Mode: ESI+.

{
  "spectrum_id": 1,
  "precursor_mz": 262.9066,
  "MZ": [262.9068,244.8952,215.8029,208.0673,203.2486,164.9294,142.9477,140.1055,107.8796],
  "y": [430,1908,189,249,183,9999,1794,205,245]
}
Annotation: Reads as inorganic or metal-containing ion.

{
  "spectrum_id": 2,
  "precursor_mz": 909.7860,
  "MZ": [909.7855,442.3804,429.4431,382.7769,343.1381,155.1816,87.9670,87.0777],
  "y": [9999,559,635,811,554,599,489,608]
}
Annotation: The ion is C57H106NaO6+. Another ion of the same compound would help confirm this.

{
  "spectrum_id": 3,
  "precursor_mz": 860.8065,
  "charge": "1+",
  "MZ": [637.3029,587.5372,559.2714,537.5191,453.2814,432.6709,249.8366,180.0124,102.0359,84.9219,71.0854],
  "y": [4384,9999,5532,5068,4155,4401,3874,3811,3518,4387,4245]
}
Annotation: Peaks explained: 587.5372 C39H71O3+, 71.0854 C5H11+. Best ion formula, uncertain: C55H106NO5+.

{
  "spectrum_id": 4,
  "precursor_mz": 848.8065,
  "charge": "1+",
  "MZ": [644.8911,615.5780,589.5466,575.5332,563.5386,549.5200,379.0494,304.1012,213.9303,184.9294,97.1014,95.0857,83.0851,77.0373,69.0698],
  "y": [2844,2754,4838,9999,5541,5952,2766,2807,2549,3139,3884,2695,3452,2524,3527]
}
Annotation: Peaks explained: 563.5386 C37H71O3+, 549.5200 C36H69O3+, 97.1014 C7H13+, 69.0698 C5H9+. The ion is C54H106NO5+.

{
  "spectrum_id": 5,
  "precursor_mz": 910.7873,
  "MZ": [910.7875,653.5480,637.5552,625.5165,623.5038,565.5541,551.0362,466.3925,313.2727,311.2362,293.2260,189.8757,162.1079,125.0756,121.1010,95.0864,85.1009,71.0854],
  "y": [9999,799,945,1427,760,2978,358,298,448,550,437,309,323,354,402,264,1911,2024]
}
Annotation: Not annotated.

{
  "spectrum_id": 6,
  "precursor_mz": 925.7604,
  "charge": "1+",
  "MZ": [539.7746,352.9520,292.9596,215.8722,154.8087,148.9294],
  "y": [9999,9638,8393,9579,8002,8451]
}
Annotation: The ion is C57H106KO6+. Another ion of the same compound would help confirm this. Much of the strong signal is not assigned to this ion.

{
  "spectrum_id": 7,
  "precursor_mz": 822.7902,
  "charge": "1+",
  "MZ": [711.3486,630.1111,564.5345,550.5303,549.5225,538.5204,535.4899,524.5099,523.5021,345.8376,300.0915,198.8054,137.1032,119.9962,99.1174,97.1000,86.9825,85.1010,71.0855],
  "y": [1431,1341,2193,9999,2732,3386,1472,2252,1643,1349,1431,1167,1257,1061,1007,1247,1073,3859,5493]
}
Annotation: Fragments: 549.5225 C36H69O3+, 85.1010 C6H13+, 71.0855 C5H11+. Best ion formula, uncertain: C52H104NO5+.

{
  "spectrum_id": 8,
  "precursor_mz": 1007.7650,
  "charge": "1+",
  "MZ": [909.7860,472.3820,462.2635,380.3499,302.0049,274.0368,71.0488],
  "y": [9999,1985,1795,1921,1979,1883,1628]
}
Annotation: Neutral losses: H3PO4 to 909.7860.

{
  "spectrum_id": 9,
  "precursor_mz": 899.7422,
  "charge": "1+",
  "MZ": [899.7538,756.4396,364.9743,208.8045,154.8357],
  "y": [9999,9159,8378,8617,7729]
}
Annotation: Best ion formula, uncertain: C55H104KO6+. Another ion of the same compound would help confirm this. Much of the strong signal is not assigned to this ion.

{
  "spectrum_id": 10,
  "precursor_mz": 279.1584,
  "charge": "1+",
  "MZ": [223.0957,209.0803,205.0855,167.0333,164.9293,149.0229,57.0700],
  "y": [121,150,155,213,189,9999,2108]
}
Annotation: Peaks explained: 149.0229 C8H5O3+, 57.0700 C4H9+. Tentatively Dibutyl phthalate, CCCCOC(=O)c1ccccc1C(=O)OCCCC or a related isomer (C16H22O4, [M+H]+). Class: Benzene and substituted derivatives.
Ranked candidates for C16H22O4 [M+H]+: Dibutyl phthalate, CCCCOC(=O)c1ccccc1C(=O)OCCCC: 55%; Diisobutyl phthalate, CC(C)COC(=O)c1ccccc1C(=O)OCC(C)C: 11%; none of these: 34%

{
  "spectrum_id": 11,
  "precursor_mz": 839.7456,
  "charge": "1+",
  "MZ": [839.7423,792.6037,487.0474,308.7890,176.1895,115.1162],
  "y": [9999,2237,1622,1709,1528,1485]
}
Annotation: The ion is C53H100NaO5+. Another ion of the same compound would help confirm this.

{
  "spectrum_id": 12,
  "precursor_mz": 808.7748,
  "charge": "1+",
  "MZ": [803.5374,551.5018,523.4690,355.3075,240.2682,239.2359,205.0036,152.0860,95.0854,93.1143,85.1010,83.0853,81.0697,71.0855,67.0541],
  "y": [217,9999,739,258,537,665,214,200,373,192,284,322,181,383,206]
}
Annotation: Peaks explained: 551.5018 C35H67O4+, 523.4690 C33H63O4+, 240.2682 C16H34N+, 239.2359 C16H31O+. Best ion formula, uncertain: C51H102NO5+.

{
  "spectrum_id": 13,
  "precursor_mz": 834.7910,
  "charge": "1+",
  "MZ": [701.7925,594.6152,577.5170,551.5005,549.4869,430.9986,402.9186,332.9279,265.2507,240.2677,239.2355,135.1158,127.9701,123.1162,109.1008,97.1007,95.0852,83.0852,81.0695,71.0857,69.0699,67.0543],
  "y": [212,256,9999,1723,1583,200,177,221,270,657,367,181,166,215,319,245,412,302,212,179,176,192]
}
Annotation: Main product ions: 577.5170 C37H69O4+, 551.5005 C35H67O4+. Best ion formula, uncertain: C53H104NO5+.

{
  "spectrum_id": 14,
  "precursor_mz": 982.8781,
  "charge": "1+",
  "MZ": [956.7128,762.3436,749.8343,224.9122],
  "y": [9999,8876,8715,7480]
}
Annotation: Best ion formula, uncertain: C63H116NO6+. Much of the strong signal is not assigned to this ion.

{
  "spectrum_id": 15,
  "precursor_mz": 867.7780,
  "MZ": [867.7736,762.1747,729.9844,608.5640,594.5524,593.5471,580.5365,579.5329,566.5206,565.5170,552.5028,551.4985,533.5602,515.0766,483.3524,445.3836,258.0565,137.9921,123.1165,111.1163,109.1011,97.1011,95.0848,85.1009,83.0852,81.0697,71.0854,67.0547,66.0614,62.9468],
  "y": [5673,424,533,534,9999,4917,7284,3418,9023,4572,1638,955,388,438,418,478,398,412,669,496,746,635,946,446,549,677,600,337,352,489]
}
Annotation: The ion is C55H104NaO5+. Another ion of the same compound would help confirm this.

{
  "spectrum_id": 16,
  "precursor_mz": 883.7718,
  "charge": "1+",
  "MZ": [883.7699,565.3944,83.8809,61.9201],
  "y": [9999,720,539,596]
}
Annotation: The ion is C55H104NaO6+. Another ion of the same compound would help confirm this.

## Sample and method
Species: Homo sapiens
MS platform: Thermo Q Exactive Orbitrap
Preparation in this study: Monophasic extraction of cell plates with butanol-methanol 1:1; reversed-phase Acquity CSH C18 (100 x 2.1 mm, 1.7 um) on Q Exactive Orbitrap, positive mode.
Strain: CWR22res
Material: prostate cancer cells
Genotype: THEM6 overexpression
Extract: butanol-methanol 1:1
Sample metadata: condition: CWR22res_T6_OE
Title: THEM6-mediated lipid remodelling sustains stress resistance in cancer (Part 3)
Repository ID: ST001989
